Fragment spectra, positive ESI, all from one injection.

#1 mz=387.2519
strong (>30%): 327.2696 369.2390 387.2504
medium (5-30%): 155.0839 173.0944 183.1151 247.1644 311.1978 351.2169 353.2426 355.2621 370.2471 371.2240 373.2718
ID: Ion formula probably C24H35O4+. Eluted at 5.8 min.
Chance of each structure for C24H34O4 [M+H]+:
  12alpha-hydroxy-3-oxochola-4,6-dien-24-oate, CC(CCC(=O)O)C1CCC2C3C=CC4=CC(=O)CCC4(C)C3CC(O)C12C, p=0.39
  CC(=O)C12OC1CC1C3CC=C4C5OC(C)(C)OC5CCC4(C)C3CCC12C, p=0.04
  not listed, p=0.57

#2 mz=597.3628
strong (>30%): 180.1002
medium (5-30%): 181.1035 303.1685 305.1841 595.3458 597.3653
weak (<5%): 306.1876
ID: [M+H]+ of C33H48N4O6, probably Stercobilinogen, CCC1C(=O)NC(Cc2[nH]c(Cc3[nH]c(CC4NC(=O)C(C)C4CC)c(C)c3CCC(=O)O)c(CCC(=O)O)c2C)C1C. Class: Tetrapyrroles and derivatives. Eluted at 5.9 min.
Chance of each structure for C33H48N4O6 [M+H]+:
  Stercobilinogen, CCC1C(=O)NC(Cc2[nH]c(Cc3[nH]c(CC4NC(=O)C(C)C4CC)c(C)c3CCC(=O)O)c(CCC(=O)O)c2C)C1C, p=0.72
  not listed, p=0.28

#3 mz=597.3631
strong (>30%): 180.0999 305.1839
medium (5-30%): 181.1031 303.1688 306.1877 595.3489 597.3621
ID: [M+H]+ of C33H48N4O6, probably Stercobilinogen, CCC1C(=O)NC(Cc2[nH]c(Cc3[nH]c(CC4NC(=O)C(C)C4CC)c(C)c3CCC(=O)O)c(CCC(=O)O)c2C)C1C. Class: Tetrapyrroles and derivatives. Eluted at 5.9 min.
Chance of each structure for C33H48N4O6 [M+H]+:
  Stercobilinogen, CCC1C(=O)NC(Cc2[nH]c(Cc3[nH]c(CC4NC(=O)C(C)C4CC)c(C)c3CCC(=O)O)c(CCC(=O)O)c2C)C1C, p=0.72
  not listed, p=0.28

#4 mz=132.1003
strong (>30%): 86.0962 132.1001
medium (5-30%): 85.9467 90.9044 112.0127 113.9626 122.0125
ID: Likely formula C6H13NO2 ([M+H]+, ion C6H14NO2+). Class: Carboxylic acids and derivatives. Eluted at 6.0 min.
Chance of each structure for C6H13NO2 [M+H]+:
  Isoleucine, CCC(C)C(N)C(=O)O, p=0.16
  Leucine, CC(C)CC(N)C(=O)O, p=0.05
  not listed, p=0.79

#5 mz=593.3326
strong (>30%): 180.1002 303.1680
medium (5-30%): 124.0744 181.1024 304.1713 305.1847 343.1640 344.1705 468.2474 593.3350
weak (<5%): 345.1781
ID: [M+H]+ of C33H44N4O6; best candidate, uncertain: Urobilinogen, CCC1=C(C)C(Cc2[nH]c(Cc3[nH]c(CC4NC(=O)C(C)=C4CC)c(C)c3CCC(=O)O)c(CCC(=O)O)c2C)NC1=O. Class: Tetrapyrroles and derivatives. Eluted at 5.8 min.
Chance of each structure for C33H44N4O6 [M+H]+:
  Urobilinogen, CCC1=C(C)C(Cc2[nH]c(Cc3[nH]c(CC4NC(=O)C(C)=C4CC)c(C)c3CCC(=O)O)c(CCC(=O)O)c2C)NC1=O, p=0.64
  CCC1=C(C)C(Cc2[nH]c(Cc3[nH]c(CC4NC(=O)C(CC)=C4C)c(C)c3CCC(=O)O)c(CCC(=O)O)c2C)NC1=O, p=0.06
  not listed, p=0.30

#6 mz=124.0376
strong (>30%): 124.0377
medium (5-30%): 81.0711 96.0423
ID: Ion formula probably C6H6NO2+. Eluted at 6.1 min.
Chance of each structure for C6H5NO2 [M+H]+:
  Isonicotinic acid, O=C(O)c1ccncc1, p=0.05
  Picolinic acid, O=C(O)c1ccccn1, p=0.05
  not listed, p=0.90

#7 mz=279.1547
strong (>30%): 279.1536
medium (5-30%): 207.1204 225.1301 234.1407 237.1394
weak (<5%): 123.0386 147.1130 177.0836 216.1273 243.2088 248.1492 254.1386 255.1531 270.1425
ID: Ion formula C14H24NaO4+; adduct and structure open. Another ion of the same compound would help confirm this. Eluted at 6.2 min.

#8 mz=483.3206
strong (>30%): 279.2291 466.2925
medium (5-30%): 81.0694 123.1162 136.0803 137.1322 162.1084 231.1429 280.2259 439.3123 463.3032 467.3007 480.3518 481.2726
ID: Mass differences fit NH3 to 466.2925. Low-mass fragments fit 137.1322 C10H17+, 123.1162 C9H15+, 81.0694 C6H9+. Eluted at 6.2 min.

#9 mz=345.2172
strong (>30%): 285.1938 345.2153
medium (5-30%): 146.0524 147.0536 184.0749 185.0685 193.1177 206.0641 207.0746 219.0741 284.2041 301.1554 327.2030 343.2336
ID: Mass differences fit H2O to 327.2030, C2H4O2 to 285.1938. Eluted at 5.8 min.

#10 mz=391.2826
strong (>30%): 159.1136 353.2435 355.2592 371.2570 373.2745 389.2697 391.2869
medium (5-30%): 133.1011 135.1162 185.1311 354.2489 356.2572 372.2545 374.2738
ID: Mass differences fit 2 H2O to 355.2592. Low-mass fragments fit 135.1162 C10H15+. Eluted at 6.0 min.

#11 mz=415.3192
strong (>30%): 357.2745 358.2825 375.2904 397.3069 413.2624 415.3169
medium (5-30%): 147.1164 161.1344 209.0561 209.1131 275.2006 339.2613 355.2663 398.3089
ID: Ion formula C27H43O3+; adduct and structure open. Eluted at 6.0 min.

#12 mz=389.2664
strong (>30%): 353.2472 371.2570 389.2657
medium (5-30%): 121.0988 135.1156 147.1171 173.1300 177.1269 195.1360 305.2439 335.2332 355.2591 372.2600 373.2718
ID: Ion formula C24H37O4+; adduct and structure open. Eluted at 5.9 min.

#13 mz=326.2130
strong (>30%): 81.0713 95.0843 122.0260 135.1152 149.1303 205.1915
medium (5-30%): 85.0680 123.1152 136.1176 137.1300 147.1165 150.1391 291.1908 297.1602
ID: Ion formula probably C18H32NO2S+. Eluted at 6.1 min.
Chance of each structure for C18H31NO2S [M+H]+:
  CC(C)=CCCC(C)=CCCC(C)=CCNC(CS)C(=O)O, p=0.22
  S-farnesylcysteine, CC(C)=CCCC(C)=CCCC(C)=CCSCC(N)C(=O)O, p=0.22
  not listed, p=0.56

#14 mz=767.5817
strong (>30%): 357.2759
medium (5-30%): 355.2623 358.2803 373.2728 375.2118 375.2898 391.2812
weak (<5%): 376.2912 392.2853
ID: Tentatively CC(CCC(=O)OC1CCC2(C)C(CCC3C2CC(O)C2(C)C(C(C)CCC(=O)O)CCC32)C1)C1CCC2C3CCC4CC(O)CCC4(C)C3CC(O)C12C or a related isomer (C48H78O7, [M+H]+). Class: Steroids and steroid derivatives. Eluted at 6.1 min.
Chance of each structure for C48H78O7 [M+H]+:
  CC(CCC(=O)OC1CCC2(C)C(C1)CC(O)C1C2CCC2(C)C(C(C)CCC(=O)O)CCC12)C1CCC2C3C(O)CC4CC(O)CCC4(C)C3CCC12C, p=0.12
  CC(CCC(=O)OC1CCC2(C)C(CCC3C2CC(O)C2(C)C(C(C)CCC(=O)O)CCC32)C1)C1CCC2C3CCC4CC(O)CCC4(C)C3CC(O)C12C, p=0.08
  CC(CCC(=O)O)C1CCC2C3C(O)CC4CC(OC(=O)CCC(C)C5CCC6C7CCC8CC(O)CCC8(C)C7CC(O)C56C)CCC4(C)C3CCC12C, p=0.03
  CC(CCC(=O)OC1CCC2(C)C(C1)CC(O)C1C2CCC2(C)C(C(C)CCC(=O)O)CCC12)C1CCC2C3CC(O)C4CC(O)CCC4(C)C3CCC12C, p=0.03
  CC(CCC(=O)OC1CC2CC(O)CCC2(C)C2CCC3(C)C(C(C)CCC(=O)O)CCC3C12)C1CCC2C3C(O)CC4CC(O)CCC4(C)C3CCC12C, p=0.03
  not listed, p=0.71

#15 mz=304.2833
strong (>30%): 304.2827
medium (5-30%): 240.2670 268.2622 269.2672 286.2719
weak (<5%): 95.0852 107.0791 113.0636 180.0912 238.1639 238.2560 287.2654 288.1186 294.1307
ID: Ion formula probably C17H38NO3+. Eluted at 6.2 min.

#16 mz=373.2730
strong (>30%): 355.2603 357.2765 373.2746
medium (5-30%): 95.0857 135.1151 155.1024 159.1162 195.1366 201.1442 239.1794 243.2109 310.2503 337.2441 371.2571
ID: Mass differences fit H2O to 355.2603. Low-mass fragments fit 159.1162 C12H15+, 95.0857 C7H11+. Eluted at 6.3 min.

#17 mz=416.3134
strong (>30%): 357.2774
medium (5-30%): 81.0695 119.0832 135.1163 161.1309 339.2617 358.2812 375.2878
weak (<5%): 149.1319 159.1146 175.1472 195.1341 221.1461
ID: Ion formula C26H42NO3+; adduct and structure open. A better scan would help confirm this. Eluted at 6.1 min.

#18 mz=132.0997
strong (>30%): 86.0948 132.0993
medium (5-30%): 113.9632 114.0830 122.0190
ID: Likely formula C6H13NO2 ([M+H]+, ion C6H14NO2+). Class: Carboxylic acids and derivatives. Eluted at 6.0 min.
Chance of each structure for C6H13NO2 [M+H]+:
  Isoleucine, CCC(C)C(N)C(=O)O, p=0.16
  Leucine, CC(C)CC(N)C(=O)O, p=0.05
  not listed, p=0.79

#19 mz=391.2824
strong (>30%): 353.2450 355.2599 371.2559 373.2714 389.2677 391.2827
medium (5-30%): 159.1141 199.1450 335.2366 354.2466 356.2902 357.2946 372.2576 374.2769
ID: Ion formula C24H39O4+; adduct and structure open. Eluted at 6.0 min.

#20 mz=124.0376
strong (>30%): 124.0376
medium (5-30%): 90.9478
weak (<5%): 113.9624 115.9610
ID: Ion formula C6H6NO2+; adduct and structure open. A better scan would help confirm this. Eluted at 6.1 min.

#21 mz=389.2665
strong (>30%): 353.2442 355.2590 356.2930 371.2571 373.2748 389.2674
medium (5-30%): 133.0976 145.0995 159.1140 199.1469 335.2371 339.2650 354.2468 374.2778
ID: Ion formula C24H37O4+; adduct and structure open. Eluted at 6.0 min.

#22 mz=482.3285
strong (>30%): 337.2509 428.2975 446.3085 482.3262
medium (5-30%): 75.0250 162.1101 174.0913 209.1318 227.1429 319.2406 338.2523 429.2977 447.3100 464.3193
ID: Tentatively CSCCNC(=O)CCC(C)C1CCC2C3C(O)CC4CC(O)CCC4(C)C3CC(O)C12C or a related isomer (C27H47NO4S, [M+H]+). Class: Steroids and steroid derivatives. Eluted at 5.9 min.
Chance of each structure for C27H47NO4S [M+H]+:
  CSCCNC(=O)CCC(C)C1CCC2C3C(O)CC4CC(O)CCC4(C)C3CC(O)C12C, p=0.41
  CSCCNC(=O)CCC(C)C1CCC2C3C(O)C(O)C4CC(O)CCC4(C)C3CCC12C, p=0.12
  not listed, p=0.47

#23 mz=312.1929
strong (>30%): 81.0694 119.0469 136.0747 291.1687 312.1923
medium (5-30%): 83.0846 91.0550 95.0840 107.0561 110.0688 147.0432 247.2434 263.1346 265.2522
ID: Low-mass fragments fit 83.0846 C6H11+, 81.0694 C6H9+. Eluted at 6.0 min.

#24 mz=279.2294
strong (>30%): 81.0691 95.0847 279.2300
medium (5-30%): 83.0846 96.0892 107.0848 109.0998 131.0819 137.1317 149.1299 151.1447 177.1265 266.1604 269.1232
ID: Ion formula probably C18H31O2+. Eluted at 5.8 min.

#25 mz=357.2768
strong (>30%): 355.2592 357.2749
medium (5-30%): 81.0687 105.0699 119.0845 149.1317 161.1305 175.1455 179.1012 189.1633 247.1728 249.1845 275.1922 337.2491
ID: Ion formula probably C24H37O2+. Eluted at 5.9 min.

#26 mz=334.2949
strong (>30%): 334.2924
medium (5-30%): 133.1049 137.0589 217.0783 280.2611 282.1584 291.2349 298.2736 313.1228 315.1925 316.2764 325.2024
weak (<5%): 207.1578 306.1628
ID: Ion formula probably C18H40NO4+. A better scan would help confirm this. Eluted at 6.1 min.

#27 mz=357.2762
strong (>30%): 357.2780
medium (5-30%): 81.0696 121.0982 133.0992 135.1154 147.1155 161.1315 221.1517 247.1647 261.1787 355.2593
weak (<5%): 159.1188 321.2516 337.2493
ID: Ion formula C24H37O2+; adduct and structure open. Eluted at 5.9 min.

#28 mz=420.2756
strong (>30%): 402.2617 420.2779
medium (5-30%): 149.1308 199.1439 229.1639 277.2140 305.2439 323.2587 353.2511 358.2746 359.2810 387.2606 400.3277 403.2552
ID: Mass differences fit H2O to 402.2617. Low-mass fragments fit 149.1308 C11H17+. Eluted at 5.8 min.

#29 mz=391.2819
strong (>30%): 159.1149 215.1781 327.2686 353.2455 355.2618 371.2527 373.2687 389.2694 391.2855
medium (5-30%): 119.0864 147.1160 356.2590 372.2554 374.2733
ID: Ion formula C24H39O4+; adduct and structure open. Eluted at 5.8 min.

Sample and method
Source: Mus musculus
Mass spectrometer: maXis
Preparation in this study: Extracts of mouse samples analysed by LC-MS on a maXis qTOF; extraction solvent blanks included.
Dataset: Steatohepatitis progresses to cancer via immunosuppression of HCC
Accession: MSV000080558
